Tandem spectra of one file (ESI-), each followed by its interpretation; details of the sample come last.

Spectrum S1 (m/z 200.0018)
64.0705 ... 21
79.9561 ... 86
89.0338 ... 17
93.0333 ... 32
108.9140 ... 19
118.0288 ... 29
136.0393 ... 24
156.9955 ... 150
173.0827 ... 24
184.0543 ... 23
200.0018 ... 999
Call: Losses from the precursor: HNCO to 156.9955. No formula scored well. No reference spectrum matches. RT = 4.5 min Energy setting: 35.

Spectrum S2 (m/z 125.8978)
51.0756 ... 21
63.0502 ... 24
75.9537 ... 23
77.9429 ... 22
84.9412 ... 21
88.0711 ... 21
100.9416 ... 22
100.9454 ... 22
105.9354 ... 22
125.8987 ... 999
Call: Likely inorganic or metal-containing ion. The spectrum may be mixed. RT = 1.9 min Energy setting: 35.

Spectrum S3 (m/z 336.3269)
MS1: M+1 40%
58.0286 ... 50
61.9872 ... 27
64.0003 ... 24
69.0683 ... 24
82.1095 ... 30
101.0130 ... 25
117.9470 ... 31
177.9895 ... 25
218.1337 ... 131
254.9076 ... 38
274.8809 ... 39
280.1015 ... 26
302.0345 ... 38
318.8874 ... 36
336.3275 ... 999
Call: Tentative composition C22H42NO-. This scan alone may not settle the call. RT = 6.5 min Energy setting: 35.

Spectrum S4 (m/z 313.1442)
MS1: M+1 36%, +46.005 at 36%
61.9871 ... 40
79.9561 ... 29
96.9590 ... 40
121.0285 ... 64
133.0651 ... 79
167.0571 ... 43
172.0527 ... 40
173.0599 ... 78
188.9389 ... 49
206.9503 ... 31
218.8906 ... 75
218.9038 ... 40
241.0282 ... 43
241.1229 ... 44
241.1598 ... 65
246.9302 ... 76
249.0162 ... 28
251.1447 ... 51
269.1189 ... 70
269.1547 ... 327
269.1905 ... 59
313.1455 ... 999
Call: Tentative composition C19H21O4-. RT = 1.8 min Energy setting: 35.

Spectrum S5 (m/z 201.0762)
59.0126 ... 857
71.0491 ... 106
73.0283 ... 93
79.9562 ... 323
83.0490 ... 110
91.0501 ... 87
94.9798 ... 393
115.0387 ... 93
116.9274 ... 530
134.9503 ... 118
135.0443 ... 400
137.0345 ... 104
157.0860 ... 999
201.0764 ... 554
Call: Ion formula C9H13O5-; adduct and structure open. This scan alone may not settle the call. RT = 2.3 min Energy setting: 35.

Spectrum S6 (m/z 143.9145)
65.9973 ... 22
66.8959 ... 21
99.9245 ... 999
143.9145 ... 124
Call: Likely inorganic or metal-containing ion. RT = 2.8 min Energy setting: 35.

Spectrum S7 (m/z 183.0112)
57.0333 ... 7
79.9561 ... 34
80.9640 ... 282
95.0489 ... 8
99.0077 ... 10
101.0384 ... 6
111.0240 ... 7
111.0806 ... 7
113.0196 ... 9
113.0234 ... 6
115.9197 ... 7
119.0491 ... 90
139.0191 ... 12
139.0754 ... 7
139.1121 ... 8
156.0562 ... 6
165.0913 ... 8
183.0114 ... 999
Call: Ion formula C8H7O3S-; adduct and structure open. May be an in-source fragment. RT = 2.0 min Energy setting: 35.

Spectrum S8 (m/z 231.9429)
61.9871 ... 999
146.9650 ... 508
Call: Likely inorganic or metal-containing ion. RT = 5.5 min Energy setting: 35.

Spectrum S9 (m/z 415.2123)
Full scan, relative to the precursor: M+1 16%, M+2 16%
61.9872 ... 25
69.8922 ... 12
71.0126 ... 16
99.0077 ... 16
195.9413 ... 13
207.7755 ... 13
299.2003 ... 22
327.2335 ... 102 C22H31O2- loss of C2O4
327.3719 ... 13
353.2107 ... 17
357.0627 ... 17
371.1861 ... 15 C22H27O5- loss of C2H4O
371.2229 ... 158 C23H31O4- loss of CO2
389.4302 ... 14
415.2124 ... 999 C24H31O6- precursor
Call: Tentative composition C24H31O6-. RT = 2.4 min Energy setting: 35.

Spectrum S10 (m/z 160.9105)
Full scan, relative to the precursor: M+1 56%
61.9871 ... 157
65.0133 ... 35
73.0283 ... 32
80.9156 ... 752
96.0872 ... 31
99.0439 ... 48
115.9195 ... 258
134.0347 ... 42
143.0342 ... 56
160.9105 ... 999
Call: Likely inorganic or metal-containing ion. RT = 5.4 min Energy setting: 35.

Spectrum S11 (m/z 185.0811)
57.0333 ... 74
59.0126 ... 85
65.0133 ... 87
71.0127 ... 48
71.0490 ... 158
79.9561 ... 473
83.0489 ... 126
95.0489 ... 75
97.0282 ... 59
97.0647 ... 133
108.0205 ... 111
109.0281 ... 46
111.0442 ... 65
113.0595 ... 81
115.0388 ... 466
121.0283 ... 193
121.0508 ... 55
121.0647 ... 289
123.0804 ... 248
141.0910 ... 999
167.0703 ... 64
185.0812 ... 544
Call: Losses from the precursor: CO2 to 141.0910. Fragments with one fitting formula: 108.0205 C4H2N3O-. No formula scored well. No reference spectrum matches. The spectrum may be mixed. RT = 2.4 min Energy setting: 35.

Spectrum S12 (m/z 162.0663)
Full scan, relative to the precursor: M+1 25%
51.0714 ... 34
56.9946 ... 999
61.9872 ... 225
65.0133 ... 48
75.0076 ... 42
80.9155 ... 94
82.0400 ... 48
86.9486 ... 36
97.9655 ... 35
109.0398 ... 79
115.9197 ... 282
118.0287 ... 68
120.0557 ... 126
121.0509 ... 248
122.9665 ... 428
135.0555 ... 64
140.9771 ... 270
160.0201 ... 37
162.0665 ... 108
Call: Losses from the precursor: C2H2O to 120.0557. Fragments with one fitting formula: 121.0509 C4H9O4-. No formula scored well. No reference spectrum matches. RT = 3.1 min Energy setting: 35.

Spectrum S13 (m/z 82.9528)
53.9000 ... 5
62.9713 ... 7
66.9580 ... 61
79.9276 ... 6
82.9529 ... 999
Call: Likely inorganic or metal-containing ion. The spectrum may be mixed. RT = 6.2 min Energy setting: 35.

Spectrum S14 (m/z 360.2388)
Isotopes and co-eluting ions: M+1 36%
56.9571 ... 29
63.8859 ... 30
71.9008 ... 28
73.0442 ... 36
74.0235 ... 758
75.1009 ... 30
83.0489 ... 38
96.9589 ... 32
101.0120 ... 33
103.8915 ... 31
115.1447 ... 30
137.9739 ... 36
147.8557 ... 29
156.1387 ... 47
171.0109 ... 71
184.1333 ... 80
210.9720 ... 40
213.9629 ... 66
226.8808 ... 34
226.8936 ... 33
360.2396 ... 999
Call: Likely formula C18H35NO6 ([M-H]-, ion C18H34NO6-). RT = 2.3 min Energy setting: 35.

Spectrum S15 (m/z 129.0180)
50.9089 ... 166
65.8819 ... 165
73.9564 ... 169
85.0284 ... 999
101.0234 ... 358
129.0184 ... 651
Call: Losses from the precursor: CO to 101.0234, CO2 to 85.0284. No formula scored well. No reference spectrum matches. RT = 5.5 min Energy setting: 35.

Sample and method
MS platform: Q Exactive
Sample metadata: method: HILIC negative mode DDA; run type: blank
Title: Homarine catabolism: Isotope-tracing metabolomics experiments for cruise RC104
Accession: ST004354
